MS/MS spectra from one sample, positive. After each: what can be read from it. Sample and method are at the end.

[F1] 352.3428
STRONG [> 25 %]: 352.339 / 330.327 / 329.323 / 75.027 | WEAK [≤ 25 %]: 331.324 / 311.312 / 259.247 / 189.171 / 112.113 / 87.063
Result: Small ions: 112.113 C7H14N+. Elutes at 6.7 min.

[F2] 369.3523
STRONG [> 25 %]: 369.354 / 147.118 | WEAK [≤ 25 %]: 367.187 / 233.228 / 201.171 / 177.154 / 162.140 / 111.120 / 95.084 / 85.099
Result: Composition C27H45+; not identified further. This scan alone may not settle the call. Elutes at 7.0 min.

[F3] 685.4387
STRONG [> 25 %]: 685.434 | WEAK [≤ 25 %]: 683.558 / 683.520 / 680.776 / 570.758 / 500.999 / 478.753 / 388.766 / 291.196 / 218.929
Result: Reads as siloxane background ion. This scan alone may not settle the call. Elutes at 7.2 min.

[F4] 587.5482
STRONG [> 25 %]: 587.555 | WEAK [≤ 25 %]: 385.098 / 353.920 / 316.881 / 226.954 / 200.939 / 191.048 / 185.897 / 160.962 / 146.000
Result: Ion formula probably C36H72N2NaO2+. This ion alone may not settle the call. Elutes at 7.4 min.

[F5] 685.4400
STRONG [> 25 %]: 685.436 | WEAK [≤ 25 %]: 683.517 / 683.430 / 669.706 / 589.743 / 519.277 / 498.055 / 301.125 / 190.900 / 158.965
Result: Reads as siloxane background ion. This scan alone may not settle the call. Elutes at 7.1 min.

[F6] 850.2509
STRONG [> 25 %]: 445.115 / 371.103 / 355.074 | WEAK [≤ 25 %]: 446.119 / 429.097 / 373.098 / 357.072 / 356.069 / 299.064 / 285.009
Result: Reads as siloxane background ion. This scan alone may not settle the call. Elutes at 6.8 min.

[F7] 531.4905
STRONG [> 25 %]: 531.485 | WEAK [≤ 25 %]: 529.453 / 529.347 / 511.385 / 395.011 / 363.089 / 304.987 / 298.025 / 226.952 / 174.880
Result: Composition C32H64N2NaO2+; not identified further. This ion alone may not settle the call. Elutes at 7.1 min.

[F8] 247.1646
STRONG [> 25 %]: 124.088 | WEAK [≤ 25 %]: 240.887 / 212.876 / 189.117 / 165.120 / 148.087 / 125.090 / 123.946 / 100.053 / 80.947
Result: Ion formula probably C12H19N6+. Elutes at 6.7 min.
Peak formulas, by exact mass: 148.087 = C8H10N3+ loss of C4H9N3 | 124.088 = C6H10N3+

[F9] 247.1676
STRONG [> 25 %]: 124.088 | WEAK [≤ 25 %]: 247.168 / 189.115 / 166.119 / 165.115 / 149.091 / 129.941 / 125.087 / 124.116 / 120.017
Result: Ion formula probably C12H19N6+. Elutes at 7.2 min.
Peak formulas, by exact mass: 247.168 = precursor | 189.115 = C10H13N4+ loss of C2H6N2 | 165.115 = C8H13N4+ loss of C4H6N2 | 124.088 = C6H10N3+

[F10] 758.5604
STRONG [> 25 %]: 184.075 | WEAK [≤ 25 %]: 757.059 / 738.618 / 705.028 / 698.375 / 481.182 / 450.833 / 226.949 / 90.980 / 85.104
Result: C42H81NO8P+; most likely C42H80NO8P as [M+H]+. No structure assigned. This scan alone may not settle the call. Elutes at 7.3 min.

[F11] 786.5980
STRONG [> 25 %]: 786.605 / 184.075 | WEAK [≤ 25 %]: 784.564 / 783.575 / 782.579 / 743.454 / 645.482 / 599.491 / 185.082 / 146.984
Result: Ion formula probably C44H85NO8P+. Class: Glycerophospholipids. Elutes at 7.5 min.
Peak formulas, by exact mass: 786.605 = precursor | 645.482 = C36H70O7P+ | 185.082 = C9H13O4+ | 146.984 = C4H4O4P+

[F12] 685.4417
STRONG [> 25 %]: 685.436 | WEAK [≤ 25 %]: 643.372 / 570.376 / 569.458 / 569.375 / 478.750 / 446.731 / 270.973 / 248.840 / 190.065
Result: Reads as siloxane background ion. This scan alone may not settle the call. Elutes at 7.1 min.

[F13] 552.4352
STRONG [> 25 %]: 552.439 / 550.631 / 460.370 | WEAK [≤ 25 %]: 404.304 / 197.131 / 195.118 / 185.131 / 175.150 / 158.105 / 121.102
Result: Small ions: 121.102 C9H13+. Elutes at 7.0 min.

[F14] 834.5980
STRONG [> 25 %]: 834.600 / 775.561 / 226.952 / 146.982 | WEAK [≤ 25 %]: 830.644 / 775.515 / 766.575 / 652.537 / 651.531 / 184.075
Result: A weak lead: PC O-38:4;O, C46H86NO8P, [M+Na]+. Elutes at 7.5 min.

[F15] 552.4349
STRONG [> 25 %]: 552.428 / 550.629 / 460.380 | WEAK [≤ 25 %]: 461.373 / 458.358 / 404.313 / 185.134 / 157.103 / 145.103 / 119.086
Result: Precursor loses C3H9NO2 to 461.373. Elutes at 7.0 min.

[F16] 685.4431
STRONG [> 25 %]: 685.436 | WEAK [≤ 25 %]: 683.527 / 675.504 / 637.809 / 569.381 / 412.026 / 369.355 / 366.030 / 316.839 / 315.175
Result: Reads as siloxane background ion. This scan alone may not settle the call. Elutes at 7.2 min.

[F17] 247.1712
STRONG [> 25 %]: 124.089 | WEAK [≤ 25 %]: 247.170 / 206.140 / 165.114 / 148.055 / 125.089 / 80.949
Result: Ion formula probably C16H23O2+. This scan alone may not settle the call. Elutes at 6.9 min.

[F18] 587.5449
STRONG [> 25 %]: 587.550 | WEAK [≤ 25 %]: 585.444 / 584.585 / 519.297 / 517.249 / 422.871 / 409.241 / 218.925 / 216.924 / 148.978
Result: Composition C36H72N2NaO2+; not identified further. This ion alone may not settle the call. Elutes at 7.4 min.

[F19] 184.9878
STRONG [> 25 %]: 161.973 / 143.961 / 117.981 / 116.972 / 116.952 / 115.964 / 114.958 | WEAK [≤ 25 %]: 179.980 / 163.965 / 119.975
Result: Reads as inorganic or metal-containing ion. Elutes at 7.5 min.

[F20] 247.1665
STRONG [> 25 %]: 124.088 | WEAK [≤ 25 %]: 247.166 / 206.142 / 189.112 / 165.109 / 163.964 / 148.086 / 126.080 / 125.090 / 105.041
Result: Composition C12H19N6+; not identified further. This scan alone may not settle the call. Elutes at 7.1 min.
Peak formulas, by exact mass: 247.166 = precursor | 206.142 = C10H16N5+ loss of C2H3N | 148.086 = C8H10N3+ loss of C4H9N3 | 124.088 = C6H10N3+

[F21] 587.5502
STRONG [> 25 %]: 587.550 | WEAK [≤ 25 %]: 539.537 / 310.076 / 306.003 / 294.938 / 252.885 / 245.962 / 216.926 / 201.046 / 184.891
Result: Ion formula probably C36H72N2NaO2+. This ion alone may not settle the call. Elutes at 7.4 min.

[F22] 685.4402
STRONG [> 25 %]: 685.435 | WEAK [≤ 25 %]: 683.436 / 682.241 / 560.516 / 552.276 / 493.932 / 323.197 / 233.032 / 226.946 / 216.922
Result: Reads as siloxane background ion. This scan alone may not settle the call. Elutes at 7.2 min.

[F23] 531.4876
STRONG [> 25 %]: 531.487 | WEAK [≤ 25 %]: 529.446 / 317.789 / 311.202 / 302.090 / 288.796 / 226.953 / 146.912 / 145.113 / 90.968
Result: Composition C32H64N2NaO2+; not identified further. This ion alone may not settle the call. Elutes at 7.1 min.

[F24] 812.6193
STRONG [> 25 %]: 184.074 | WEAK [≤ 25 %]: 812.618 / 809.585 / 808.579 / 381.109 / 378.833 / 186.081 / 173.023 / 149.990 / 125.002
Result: C46H87NO8P+; most likely C46H86NO8P as [M+H]+. No structure assigned. Class: Glycerophospholipids. Elutes at 7.4 min.
Peak formulas, by exact mass: 812.618 = precursor | 125.002 = C2H6O4P+

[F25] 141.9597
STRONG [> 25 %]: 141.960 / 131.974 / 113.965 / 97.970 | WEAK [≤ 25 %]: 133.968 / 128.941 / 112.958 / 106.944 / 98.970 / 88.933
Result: Reads as inorganic or metal-containing ion. Elutes at 7.6 min.

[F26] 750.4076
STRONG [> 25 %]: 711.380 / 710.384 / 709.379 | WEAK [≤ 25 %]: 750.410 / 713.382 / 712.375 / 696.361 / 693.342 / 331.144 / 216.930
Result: Ranked ion formulas (unconfirmed): C39H60NO13+, score 0.11. Elutes at 7.3 min.

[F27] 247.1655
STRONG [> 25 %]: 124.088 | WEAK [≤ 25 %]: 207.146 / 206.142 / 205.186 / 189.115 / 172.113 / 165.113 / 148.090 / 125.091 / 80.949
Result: Ion formula probably C12H19N6+. This scan alone may not settle the call. Elutes at 7.4 min.
Peak formulas, by exact mass: 206.142 = C10H16N5+ loss of C2H3N | 189.115 = C10H13N4+ loss of C2H6N2 | 165.113 = C8H13N4+ loss of C4H6N2 | 124.088 = C6H10N3+

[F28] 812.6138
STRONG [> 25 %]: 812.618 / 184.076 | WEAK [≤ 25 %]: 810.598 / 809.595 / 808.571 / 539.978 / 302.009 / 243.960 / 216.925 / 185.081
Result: Likely the lipid PC 38:3 (C46H86NO8P, [M+H]+). Elutes at 7.4 min.

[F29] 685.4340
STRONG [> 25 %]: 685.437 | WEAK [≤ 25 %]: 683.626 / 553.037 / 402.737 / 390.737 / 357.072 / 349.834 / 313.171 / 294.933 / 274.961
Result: Reads as siloxane background ion. This scan alone may not settle the call. Elutes at 7.2 min.

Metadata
Organism: Homo sapiens
Acquired on: maXis
Study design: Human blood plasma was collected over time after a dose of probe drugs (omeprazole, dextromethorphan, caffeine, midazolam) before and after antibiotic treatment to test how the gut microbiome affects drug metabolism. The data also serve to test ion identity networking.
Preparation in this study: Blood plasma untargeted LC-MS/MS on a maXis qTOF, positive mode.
Run details: material: blood plasma; treatment: probe drugs (omeprazole, dextromethorphan, caffeine, midazolam); time: 005 min after dosing; clinical group: before antibiotics; method: LC-MS/MS positive mode maXis
Study: INN - Drug Metabolism Blood
Tags: blood, human, mass spectrometry, metabolomics, untargeted, drug metabolism
MassIVE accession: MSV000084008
